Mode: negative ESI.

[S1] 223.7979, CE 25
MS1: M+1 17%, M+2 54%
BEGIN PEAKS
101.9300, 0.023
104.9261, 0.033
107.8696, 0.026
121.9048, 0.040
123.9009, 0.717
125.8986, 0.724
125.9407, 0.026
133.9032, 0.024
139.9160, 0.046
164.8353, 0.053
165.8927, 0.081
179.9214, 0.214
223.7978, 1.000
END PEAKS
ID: Likely inorganic or metal-containing ion. Estimated probability 0.80. RT = 14 s

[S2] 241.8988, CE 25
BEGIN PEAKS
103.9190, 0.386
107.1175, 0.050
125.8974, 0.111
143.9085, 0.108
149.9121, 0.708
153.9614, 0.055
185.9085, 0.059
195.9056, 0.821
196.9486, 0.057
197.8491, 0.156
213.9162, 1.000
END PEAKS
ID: Likely inorganic or metal-containing ion. Estimated probability 0.80. RT = 15 s

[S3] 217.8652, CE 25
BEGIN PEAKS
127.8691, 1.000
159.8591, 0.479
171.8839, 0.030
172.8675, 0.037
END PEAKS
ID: Likely inorganic or metal-containing ion. Estimated probability 0.80. RT = 15 s

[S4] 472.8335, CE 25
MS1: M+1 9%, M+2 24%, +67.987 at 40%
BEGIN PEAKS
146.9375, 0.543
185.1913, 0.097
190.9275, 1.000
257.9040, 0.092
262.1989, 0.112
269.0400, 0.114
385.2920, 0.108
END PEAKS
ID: Likely inorganic or metal-containing ion. Estimated probability 0.65. RT = 15 s

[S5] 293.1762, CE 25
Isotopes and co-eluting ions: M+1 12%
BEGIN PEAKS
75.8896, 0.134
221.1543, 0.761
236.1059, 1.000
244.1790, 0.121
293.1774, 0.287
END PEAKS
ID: Ion formula probably C17H25O4-. Estimated probability 0.69. RT = 15 s.
Peak assignments: 221.1543 = C14H21O2- (loss of C3H4O2); 236.1059 = C13H16O4-•; 293.1774 = precursor

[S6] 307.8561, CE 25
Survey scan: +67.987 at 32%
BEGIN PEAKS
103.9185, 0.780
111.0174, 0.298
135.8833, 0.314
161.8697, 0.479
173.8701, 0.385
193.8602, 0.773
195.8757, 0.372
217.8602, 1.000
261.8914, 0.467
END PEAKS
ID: Likely inorganic or metal-containing ion. Estimated probability 0.80. RT = 17 s

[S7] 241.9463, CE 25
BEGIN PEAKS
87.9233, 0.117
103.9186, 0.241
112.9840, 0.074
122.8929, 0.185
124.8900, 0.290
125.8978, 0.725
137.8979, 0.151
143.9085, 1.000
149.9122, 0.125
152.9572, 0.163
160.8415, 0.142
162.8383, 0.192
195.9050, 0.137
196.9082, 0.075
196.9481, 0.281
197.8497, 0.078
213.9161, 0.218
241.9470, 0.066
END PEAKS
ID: Likely inorganic or metal-containing ion. Estimated probability 0.80. RT = 18 s

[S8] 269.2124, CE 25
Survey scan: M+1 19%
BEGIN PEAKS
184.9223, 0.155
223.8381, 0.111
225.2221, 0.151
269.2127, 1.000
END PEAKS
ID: Ion formula probably C16H29O3-. RT = 18 s

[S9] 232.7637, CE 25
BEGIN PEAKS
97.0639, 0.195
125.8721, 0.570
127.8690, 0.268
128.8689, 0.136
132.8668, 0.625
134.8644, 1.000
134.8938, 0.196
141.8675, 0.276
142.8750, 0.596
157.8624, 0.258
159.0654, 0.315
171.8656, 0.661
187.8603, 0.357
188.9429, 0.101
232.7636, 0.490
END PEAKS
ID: Likely inorganic or metal-containing ion. Estimated probability 0.80. The spectrum may be mixed. RT = 19 s

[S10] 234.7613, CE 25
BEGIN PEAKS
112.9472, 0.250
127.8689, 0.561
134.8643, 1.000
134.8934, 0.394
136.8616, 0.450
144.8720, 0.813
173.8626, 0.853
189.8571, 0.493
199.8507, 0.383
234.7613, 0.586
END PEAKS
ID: Likely inorganic or metal-containing ion. Estimated probability 0.65. The spectrum may be mixed. RT = 19 s

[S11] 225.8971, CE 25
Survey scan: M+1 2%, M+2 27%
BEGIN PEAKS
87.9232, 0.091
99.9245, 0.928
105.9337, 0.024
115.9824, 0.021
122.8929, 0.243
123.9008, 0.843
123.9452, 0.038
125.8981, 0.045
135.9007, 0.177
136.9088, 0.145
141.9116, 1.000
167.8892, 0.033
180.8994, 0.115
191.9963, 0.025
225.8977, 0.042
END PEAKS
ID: Likely inorganic or metal-containing ion. Estimated probability 0.80. RT = 19 s

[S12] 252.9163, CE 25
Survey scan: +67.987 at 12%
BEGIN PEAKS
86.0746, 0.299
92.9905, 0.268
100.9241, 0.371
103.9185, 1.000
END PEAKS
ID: Likely inorganic or metal-containing ion. Estimated probability 0.65. RT = 20 s

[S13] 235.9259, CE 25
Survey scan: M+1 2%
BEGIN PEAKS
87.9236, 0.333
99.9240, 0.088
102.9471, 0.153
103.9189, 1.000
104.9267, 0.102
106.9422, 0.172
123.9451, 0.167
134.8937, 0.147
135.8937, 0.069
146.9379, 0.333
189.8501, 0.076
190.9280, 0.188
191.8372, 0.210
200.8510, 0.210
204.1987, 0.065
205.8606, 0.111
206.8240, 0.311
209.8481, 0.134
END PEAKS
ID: Likely inorganic or metal-containing ion. Estimated probability 0.80. RT = 21 s

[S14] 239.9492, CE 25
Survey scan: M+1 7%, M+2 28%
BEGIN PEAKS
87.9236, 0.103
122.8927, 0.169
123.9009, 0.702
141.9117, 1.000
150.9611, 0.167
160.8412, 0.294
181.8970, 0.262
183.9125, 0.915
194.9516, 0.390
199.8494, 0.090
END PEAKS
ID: Likely inorganic or metal-containing ion. Estimated probability 0.80. RT = 21 s

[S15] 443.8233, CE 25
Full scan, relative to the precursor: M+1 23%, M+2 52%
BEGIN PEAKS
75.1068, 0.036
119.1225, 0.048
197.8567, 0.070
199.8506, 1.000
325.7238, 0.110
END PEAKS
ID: Likely inorganic or metal-containing ion. Estimated probability 0.80. RT = 21 s

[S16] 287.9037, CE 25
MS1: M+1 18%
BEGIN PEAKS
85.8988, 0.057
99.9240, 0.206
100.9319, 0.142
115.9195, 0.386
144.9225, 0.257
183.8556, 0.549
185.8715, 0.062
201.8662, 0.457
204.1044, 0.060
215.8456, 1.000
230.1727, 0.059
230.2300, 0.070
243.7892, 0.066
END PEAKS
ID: Likely inorganic or metal-containing ion. Estimated probability 0.80. RT = 23 s

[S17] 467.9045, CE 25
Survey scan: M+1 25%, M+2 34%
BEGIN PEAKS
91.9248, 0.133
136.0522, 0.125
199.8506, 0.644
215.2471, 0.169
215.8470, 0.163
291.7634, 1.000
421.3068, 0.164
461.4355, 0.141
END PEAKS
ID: Likely inorganic or metal-containing ion. Estimated probability 0.80. RT = 23 s

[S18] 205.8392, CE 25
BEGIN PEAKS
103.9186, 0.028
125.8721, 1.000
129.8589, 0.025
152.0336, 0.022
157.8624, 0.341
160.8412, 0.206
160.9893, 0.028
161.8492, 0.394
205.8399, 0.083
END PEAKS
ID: Likely inorganic or metal-containing ion. Estimated probability 0.80. RT = 24 s

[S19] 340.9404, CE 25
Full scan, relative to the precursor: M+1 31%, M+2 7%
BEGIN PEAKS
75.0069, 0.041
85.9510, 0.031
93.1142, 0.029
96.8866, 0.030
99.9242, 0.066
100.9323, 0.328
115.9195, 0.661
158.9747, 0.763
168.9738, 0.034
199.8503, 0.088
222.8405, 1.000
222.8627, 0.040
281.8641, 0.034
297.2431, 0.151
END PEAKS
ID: Likely inorganic or metal-containing ion. Estimated probability 0.80. RT = 24 s

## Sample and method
Instrument: Thermo Q Exactive Orbitrap
Preparation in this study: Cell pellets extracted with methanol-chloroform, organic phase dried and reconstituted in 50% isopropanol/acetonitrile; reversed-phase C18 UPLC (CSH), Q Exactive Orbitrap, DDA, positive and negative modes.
Run details: method: negative ion mode; run type: pooled QC; chromatography: Reversed phase; ACQUITY UPLC CSH C18 (150 x 2.1mm,1.7um); sample source: Renal cancer cells (RCC4) Factor Value[Ion
Title: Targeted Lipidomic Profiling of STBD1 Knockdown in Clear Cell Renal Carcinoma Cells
